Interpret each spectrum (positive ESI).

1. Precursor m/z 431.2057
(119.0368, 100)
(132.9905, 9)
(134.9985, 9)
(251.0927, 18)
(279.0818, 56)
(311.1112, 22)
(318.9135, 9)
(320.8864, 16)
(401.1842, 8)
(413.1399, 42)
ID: The ion is C24H31O7+. A better scan would help confirm this. Some main peaks are unassigned, so the spectrum may be mixed. Retention time: 7.7 min.

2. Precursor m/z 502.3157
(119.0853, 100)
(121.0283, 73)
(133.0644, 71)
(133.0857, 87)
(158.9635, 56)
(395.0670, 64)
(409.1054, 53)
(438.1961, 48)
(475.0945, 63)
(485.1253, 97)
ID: Tentative composition C29H44NO6+. Retention time: 7.7 min.

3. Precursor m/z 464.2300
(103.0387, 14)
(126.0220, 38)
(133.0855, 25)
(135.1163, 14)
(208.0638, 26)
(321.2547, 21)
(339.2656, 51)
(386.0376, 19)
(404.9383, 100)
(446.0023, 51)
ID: Small ions: 135.1163 C10H15+, 103.0387 C4H7O3+. No formula scored well. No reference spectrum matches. Retention time: 7.8 min.

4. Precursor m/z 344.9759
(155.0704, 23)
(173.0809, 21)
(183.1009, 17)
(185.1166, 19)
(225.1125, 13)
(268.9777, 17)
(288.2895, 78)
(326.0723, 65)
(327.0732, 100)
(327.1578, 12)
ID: No formula scored well. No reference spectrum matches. Retention time: 7.9 min.

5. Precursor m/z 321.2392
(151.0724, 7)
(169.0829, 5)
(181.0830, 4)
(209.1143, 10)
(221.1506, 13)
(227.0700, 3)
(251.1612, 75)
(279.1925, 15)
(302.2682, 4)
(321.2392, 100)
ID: Precursor loses C3H6 to 279.1925. Ranked ion formulas (unconfirmed): C18H34NaO3+ (score 0.14, explains 77%). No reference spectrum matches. Retention time: 8.0 min.

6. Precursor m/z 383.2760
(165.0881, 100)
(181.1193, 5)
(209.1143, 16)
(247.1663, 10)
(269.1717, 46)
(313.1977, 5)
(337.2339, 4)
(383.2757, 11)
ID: Ranked ion formulas (unconfirmed): C20H40NaO5+ (score 0.13, explains 90%). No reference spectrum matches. Retention time: 8.0 min.

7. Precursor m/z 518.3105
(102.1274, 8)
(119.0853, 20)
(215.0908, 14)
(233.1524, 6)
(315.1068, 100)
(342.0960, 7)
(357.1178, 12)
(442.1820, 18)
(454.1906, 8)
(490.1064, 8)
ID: Small ions: 119.0853 C9H11+, 102.1274 C6H16N+. No formula scored well. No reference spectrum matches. Retention time: 8.1 min.

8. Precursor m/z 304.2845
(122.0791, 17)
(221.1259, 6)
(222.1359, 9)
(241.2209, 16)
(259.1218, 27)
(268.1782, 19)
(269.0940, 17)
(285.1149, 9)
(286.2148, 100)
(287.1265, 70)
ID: The ion is C17H38NO3+. A better scan would help confirm this. Some main peaks are unassigned, so the spectrum may be mixed. Retention time: 8.3 min.

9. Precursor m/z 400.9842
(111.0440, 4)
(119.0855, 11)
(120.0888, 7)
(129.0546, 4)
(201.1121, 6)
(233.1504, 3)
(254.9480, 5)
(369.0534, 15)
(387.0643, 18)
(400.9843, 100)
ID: Small ions: 129.0546 C6H9O3+, 119.0855 C9H11+. No formula scored well. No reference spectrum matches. Retention time: 8.3 min.

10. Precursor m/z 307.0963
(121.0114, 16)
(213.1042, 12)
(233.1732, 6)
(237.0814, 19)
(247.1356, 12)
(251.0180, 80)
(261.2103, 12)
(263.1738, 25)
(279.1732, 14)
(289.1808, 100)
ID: The ion is C19H15O4+. A better scan would help confirm this. Some main peaks are unassigned, so the spectrum may be mixed. Retention time: 8.5 min.

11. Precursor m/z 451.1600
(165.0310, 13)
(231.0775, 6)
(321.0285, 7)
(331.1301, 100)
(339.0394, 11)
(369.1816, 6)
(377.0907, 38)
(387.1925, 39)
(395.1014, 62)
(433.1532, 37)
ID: Ranked ion formulas (unconfirmed): C21H28N2O7P+ (score 0.20, explains 88%). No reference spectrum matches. Retention time: 8.6 min.

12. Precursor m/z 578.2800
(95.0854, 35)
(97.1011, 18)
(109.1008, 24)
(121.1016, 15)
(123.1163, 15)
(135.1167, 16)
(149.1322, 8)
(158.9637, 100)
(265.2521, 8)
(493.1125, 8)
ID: Small ions: 149.1322 C11H17+, 135.1167 C10H15+, 123.1163 C9H15+, 121.1016 C9H13+, 109.1008 C8H13+, 97.1011 C7H13+, 95.0854 C7H11+. No formula scored well. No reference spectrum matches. Retention time: 8.6 min.

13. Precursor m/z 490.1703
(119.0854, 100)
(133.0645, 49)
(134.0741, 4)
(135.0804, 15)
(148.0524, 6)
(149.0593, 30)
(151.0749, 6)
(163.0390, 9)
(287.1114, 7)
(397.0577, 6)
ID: Ranked ion formulas (unconfirmed): C24H28NO10+ (score 0.80, explains 68%). If C24H28NO10+: peaks explained: 287.1114 C13H19O7+, 163.0390 C9H7O3+, 151.0749 C9H11O2+, 149.0593 C9H9O2+, 135.0804 C9H11O+, 133.0645 C9H9O+, 119.0854 C9H11+. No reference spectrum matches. Retention time: 8.6 min.

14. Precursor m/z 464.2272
(111.0441, 9) <C6H7O2+>
(117.0689, 5) <C9H9+>
(119.0854, 100) <C9H11+>
(129.0553, 8) <C6H9O3+>
(135.0802, 29) <C9H11O+>
(151.0752, 56) <C9H11O2+>
(167.0700, 44) <C9H11O3+>
(216.0945, 5)
(369.9194, 6)
(440.9660, 5)
ID: Tentative composition C24H34NO8+. Retention time: 8.8 min.

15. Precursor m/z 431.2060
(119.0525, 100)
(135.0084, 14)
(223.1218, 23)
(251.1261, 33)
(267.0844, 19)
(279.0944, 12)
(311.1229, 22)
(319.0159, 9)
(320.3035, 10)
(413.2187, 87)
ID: The ion is C24H31O7+. A better scan would help confirm this. Some main peaks are unassigned, so the spectrum may be mixed. Retention time: 8.8 min.

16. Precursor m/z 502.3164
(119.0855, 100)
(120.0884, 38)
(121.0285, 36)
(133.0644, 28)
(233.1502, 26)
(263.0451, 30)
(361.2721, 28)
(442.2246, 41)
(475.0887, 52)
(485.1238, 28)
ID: Small ions: 119.0855 C9H11+. No formula scored well. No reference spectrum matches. Retention time: 8.8 min.

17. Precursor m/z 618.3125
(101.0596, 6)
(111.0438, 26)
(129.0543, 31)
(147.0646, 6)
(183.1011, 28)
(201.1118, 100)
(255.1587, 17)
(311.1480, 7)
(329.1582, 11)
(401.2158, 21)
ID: Ranked ion formulas (unconfirmed): C29H48NO13+ (score 0.33, explains 84%). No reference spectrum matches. Retention time: 8.9 min.

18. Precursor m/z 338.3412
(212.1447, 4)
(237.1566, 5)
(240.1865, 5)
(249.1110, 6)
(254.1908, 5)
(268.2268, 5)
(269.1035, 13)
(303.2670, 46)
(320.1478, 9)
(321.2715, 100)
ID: The ion is C22H44NO+. A better scan would help confirm this. Some main peaks are unassigned, so the spectrum may be mixed. Retention time: 8.9 min.

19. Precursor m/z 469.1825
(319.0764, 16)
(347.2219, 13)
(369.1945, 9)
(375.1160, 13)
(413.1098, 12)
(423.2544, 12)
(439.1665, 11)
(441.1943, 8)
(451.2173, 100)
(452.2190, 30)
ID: Tentative composition C24H30NaO8+. A better scan would help confirm this. Some main peaks are unassigned, so the spectrum may be mixed. Retention time: 9.0 min.

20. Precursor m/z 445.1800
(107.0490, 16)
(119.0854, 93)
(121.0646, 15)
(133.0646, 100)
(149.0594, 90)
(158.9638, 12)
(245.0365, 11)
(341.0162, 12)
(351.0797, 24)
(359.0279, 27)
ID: Small ions: 119.0854 C9H11+. Ranked ion formulas (unconfirmed): C19H29N2O10+ (score 0.24, explains 77%). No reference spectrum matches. Retention time: 9.0 min.

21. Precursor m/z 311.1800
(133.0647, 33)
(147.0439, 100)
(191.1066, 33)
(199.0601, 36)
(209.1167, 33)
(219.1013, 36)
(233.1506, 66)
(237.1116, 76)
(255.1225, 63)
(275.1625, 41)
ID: No formula scored well. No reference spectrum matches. Retention time: 9.0 min.

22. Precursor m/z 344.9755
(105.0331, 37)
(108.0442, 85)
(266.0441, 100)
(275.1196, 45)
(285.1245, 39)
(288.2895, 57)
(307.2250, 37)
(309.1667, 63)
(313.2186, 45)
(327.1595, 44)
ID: No formula scored well. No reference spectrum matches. Retention time: 9.0 min.

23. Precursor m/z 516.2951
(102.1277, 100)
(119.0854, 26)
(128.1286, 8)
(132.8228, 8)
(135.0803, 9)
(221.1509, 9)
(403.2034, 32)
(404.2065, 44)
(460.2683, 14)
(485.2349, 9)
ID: Small ions: 119.0854 C9H11+, 102.1277 C6H16N+. No formula scored well. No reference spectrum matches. Retention time: 9.1 min.

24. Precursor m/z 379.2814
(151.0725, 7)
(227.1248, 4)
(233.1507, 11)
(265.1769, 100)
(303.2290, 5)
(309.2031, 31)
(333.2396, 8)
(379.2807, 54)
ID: Ranked ion formulas (unconfirmed): C21H40NaO4+ (score 0.22, explains 100%). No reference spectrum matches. Retention time: 9.2 min.

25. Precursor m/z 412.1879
(107.0490, 22) <C7H7O+>
(111.0441, 17) <C6H7O2+>
(133.0646, 100) <C9H9O+>
(134.0679, 55)
(211.0752, 48) <C14H11O2+>
(212.0780, 16)
(245.1505, 15)
(305.1162, 15) <C14H22ClO5+>
(317.1170, 66) <C18H20ClNO2+•>
(318.1204, 43)
ID: Tentative composition C21H31ClNO5+. Likely class: Benzene and substituted derivatives. A better scan would help confirm this. Retention time: 9.2 min.

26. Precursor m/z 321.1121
(107.0492, 46) <C7H7O+>
(121.0284, 52) <C7H5O2+>
(133.0282, 4)
(151.0389, 12) <C8H7O3+>
(215.0702, 29) <C13H11O3+>
(227.0701, 88) <C14H11O3+ (C6H6O lost)>
(233.1509, 3)
(251.1613, 9)
(321.1116, 100) <C20H17O4+ precursor>
ID: Ion C20H17O4+, likely [M+H]+ of C20H16O4; structure open. Retention time: 9.2 min.

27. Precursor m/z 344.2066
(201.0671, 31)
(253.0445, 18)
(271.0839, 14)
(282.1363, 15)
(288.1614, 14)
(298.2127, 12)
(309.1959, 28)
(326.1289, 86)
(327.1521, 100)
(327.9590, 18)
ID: Tentative composition C17H30NO6+. A better scan would help confirm this. Some main peaks are unassigned, so the spectrum may be mixed. Retention time: 9.4 min.

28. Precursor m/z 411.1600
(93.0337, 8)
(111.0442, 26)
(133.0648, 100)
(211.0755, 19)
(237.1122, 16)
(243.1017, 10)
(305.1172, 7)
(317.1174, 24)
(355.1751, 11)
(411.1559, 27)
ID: Small ions: 111.0442 C6H7O2+, 93.0337 C6H5O+. Ranked ion formulas (unconfirmed): C24H27O4S+ (score 0.23, explains 93%); C27H23O4+ (score 0.10, explains 89%). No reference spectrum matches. Retention time: 9.4 min.

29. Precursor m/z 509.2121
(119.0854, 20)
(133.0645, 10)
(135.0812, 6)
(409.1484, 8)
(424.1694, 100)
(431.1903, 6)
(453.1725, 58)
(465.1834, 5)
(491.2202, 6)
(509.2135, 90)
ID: Small ions: 135.0812 C9H11O+, 119.0854 C9H11+. No formula scored well. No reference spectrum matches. Retention time: 9.6 min.

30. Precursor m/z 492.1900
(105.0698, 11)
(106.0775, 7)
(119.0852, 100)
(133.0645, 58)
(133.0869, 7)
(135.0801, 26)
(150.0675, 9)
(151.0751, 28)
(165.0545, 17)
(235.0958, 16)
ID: Small ions: 119.0852 C9H11+, 105.0698 C8H9+. Ranked ion formulas (unconfirmed): C30H26N3O4+ (score 0.23, explains 78%). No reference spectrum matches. Retention time: 9.7 min.

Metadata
Species: Homo sapiens
Mass spectrometer: LTQ Orbitrap Velos
Preparation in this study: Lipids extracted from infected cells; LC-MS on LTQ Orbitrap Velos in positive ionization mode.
Dose: MOI 5
Treatment: mock infection
Method: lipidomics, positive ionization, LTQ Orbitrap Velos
Time: 72 h post-infection
Strain: 2B4
Material: cells
Study: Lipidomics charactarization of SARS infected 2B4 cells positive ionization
